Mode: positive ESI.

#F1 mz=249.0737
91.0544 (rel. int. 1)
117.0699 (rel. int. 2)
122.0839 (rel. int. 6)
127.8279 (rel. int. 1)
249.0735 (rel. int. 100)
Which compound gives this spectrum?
Ion formula C11H14NaO5+; adduct and structure open. This ion alone may not settle the call. RT 94 s.

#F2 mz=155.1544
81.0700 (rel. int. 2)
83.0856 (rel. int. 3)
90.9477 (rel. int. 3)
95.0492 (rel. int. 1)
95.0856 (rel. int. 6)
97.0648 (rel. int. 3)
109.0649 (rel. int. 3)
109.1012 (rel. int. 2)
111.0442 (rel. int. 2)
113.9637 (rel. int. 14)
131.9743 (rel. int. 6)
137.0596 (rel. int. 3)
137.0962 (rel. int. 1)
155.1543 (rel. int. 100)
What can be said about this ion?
By mass alone: 109.1012 C8H13+, 95.0856 C7H11+, 83.0856 C6H11+, 81.0700 C6H9+. RT 95 s.

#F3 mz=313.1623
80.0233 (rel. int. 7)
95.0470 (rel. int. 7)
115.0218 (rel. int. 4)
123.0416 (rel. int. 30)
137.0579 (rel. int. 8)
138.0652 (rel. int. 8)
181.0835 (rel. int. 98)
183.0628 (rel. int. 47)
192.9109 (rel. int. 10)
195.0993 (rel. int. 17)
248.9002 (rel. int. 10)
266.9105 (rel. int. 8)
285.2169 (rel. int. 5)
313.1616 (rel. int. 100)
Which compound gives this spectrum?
Likely formula C14H26O6 ([M+Na]+, ion C14H26NaO6+). RT 100 s.
Annotated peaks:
  313.1616: C14H26NaO6+ precursor
  195.0993: C9H16NaO3+
  183.0628: C7H12NaO4+
  181.0835: C8H14NaO3+
  137.0579: C6H10NaO2+
  123.0416: C5H8NaO2+
  95.0470: C4H8NaO+

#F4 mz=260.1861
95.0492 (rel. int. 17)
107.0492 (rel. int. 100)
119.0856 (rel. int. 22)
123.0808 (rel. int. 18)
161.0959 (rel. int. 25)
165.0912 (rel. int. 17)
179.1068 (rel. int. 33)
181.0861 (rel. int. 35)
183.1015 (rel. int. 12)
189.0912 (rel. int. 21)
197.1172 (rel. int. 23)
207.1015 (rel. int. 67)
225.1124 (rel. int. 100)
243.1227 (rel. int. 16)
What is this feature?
Ion formula probably C13H26NO4+. The call may need more than this one scan. RT 103 s.
Annotated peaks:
  197.1172: C11H17O3+ (C2H9NO lost)
  183.1015: C10H15O3+ (C3H11NO lost)
  179.1068: C11H15O2+ (C2H11NO2 lost)
  165.0912: C10H13O2+ (C3H13NO2 lost)
  161.0959: C11H13O+ (C2H13NO3 lost)
  123.0808: C8H11O+
  119.0856: C9H11+
  107.0492: C7H7O+
  95.0492: C6H7O+

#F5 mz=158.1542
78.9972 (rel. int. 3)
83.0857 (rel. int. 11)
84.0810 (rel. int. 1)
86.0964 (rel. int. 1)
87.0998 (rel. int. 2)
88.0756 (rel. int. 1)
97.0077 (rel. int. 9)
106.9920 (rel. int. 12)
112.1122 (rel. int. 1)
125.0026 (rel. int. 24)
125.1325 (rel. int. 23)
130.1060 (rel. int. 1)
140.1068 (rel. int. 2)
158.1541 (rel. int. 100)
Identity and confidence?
Ion formula C9H20NO+; adduct and structure open. RT 106 s.

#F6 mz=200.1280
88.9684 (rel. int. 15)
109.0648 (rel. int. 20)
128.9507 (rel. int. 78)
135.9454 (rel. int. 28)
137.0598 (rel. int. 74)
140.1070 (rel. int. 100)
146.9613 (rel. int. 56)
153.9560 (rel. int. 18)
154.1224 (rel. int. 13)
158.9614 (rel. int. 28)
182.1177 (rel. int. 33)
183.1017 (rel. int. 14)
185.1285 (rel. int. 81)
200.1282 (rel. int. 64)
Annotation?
Likely formula C10H17NO3 ([M+H]+, ion C10H18NO3+). RT 110 s.

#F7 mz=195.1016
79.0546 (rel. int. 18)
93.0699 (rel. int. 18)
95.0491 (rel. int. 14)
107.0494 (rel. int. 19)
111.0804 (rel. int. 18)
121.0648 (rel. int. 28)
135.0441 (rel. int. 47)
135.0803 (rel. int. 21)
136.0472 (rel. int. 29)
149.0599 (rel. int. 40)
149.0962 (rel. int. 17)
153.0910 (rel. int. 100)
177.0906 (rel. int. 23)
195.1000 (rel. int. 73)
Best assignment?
Likely formula C11H14O3 ([M+H]+, ion C11H15O3+). RT 116 s.
Annotated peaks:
  195.1000: C11H15O3+ precursor
  177.0906: C11H13O2+ (H2O lost)
  153.0910: C9H13O2+ (C2H2O lost)
  149.0962: C10H13O+ (CH2O2 lost)
  149.0599: C9H9O2+ (C2H6O lost)
  135.0803: C9H11O+ (C2H4O2 lost)
  135.0441: C8H7O2+ (C3H8O lost)
  121.0648: C8H9O+ (C3H6O2 lost)
  111.0804: C7H11O+ (C4H4O2 lost)
  107.0494: C7H7O+ (C4H8O2 lost)
  95.0491: C6H7O+
  93.0699: C7H9+
  79.0546: C6H7+

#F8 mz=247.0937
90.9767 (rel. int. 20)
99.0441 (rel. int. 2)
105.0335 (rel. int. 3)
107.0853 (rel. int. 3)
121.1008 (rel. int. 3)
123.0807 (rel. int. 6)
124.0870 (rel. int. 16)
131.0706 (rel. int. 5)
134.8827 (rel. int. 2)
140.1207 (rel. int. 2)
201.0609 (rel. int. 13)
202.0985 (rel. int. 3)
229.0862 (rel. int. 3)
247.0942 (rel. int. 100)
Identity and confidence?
Ion formula C12H16NaO4+; adduct and structure open. This ion alone may not settle the call. RT 117 s.

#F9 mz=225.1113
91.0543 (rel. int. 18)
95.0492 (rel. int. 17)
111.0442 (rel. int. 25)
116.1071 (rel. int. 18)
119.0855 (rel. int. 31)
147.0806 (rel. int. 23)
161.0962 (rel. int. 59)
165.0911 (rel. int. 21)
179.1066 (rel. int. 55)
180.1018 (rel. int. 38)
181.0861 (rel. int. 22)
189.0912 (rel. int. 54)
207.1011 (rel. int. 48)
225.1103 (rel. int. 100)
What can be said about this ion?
Likely formula C12H16O4 ([M+H]+, ion C12H17O4+). A better scan would help confirm this. RT 118 s.
Annotated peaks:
  225.1103: C12H17O4+ precursor
  207.1011: C12H15O3+ (H2O lost)
  189.0912: C12H13O2+ (2 H2O lost)
  181.0861: C10H13O3+ (C2H4O lost)
  179.1066: C11H15O2+ (CH2O2 lost)
  165.0911: C10H13O2+ (C2H4O2 lost)
  161.0962: C11H13O+ (CH2O2 + H2O lost)
  147.0806: C10H11O+ (C2H6O3 lost)
  119.0855: C9H11+
  111.0442: C6H7O2+
  95.0492: C6H7O+
  91.0543: C7H7+

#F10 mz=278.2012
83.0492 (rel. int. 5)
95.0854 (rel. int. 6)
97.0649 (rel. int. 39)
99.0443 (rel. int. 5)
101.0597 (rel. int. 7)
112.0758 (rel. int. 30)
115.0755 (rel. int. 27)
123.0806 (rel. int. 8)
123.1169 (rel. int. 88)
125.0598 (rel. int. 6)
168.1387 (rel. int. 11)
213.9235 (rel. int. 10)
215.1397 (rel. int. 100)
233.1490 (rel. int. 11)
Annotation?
Not annotated. RT 121 s.

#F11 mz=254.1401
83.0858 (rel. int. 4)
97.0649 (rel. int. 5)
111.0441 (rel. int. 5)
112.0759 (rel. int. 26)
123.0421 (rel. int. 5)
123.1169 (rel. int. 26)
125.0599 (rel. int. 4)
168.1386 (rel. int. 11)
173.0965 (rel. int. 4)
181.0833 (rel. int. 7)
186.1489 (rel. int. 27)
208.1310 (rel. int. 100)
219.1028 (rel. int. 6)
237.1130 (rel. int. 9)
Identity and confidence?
Losses from the precursor: C3H2O3 to 168.1386. By mass alone: 123.1169 C9H15+. RT 122 s.

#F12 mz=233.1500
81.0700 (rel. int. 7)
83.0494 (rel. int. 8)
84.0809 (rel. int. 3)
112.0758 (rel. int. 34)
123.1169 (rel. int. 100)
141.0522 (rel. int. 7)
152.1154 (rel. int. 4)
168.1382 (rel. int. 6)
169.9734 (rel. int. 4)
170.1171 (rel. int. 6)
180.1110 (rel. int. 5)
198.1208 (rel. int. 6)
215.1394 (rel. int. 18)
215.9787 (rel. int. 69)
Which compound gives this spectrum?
Ion formula probably C10H21N2O4+. RT 123 s.
Annotated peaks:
  215.1394: C10H19N2O3+ (H2O lost)
  170.1171: C9H16NO2+ (CH5NO2 lost)
  123.1169: C9H15+
  112.0758: C6H10NO+
  83.0494: C5H7O+
  81.0700: C6H9+

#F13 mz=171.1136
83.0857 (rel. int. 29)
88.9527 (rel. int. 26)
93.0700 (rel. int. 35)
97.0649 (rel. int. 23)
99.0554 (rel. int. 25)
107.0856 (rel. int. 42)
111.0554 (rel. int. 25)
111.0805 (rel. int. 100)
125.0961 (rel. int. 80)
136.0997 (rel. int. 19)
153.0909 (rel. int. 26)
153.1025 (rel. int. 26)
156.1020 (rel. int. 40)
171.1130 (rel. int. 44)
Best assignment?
Likely formula C8H14N2O2 ([M+H]+, ion C8H15N2O2+). RT 125 s.
Annotated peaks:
  171.1130: C8H15N2O2+ precursor
  153.1025: C8H13N2O+ (H2O lost)
  111.0805: C7H11O+ (CH4N2O lost)
  111.0554: C5H7N2O+ (C3H8O lost)
  99.0554: C4H7N2O+ (C4H8O lost)
  97.0649: C6H9O+ (C2H6N2O lost)
  93.0700: C7H9+ (CH6N2O2 lost)
  83.0857: C6H11+ (C2H4N2O2 lost)

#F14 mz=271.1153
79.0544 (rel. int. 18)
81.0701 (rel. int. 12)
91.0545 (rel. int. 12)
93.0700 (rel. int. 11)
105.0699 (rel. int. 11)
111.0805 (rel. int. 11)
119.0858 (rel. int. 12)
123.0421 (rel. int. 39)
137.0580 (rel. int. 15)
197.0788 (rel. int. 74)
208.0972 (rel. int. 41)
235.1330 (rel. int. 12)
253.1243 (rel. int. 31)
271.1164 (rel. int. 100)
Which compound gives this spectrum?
Ion formula probably C11H20NaO6+. The call may need more than this one scan. RT 126 s.
Annotated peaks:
  271.1164: C11H20NaO6+ precursor
  197.0788: C8H14NaO4+ (C3H6O2 lost)
  137.0580: C6H10NaO2+
  123.0421: C5H8NaO2+
  119.0858: C9H11+
  111.0805: C7H11O+
  105.0699: C8H9+
  93.0700: C7H9+
  91.0545: C7H7+
  81.0701: C6H9+
  79.0544: C6H7+

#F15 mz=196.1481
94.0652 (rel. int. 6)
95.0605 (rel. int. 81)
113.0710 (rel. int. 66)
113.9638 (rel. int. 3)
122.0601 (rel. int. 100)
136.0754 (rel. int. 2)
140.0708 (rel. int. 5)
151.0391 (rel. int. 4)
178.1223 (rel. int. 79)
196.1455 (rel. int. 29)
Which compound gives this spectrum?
No confident match or formula. RT 126 s.

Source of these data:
Species: Marinobacter
Mass spectrometer: Q Exactive
Preparation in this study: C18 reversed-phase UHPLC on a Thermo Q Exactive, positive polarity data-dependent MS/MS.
Title: Bacterial inhibitory zone exp 20190118
Repository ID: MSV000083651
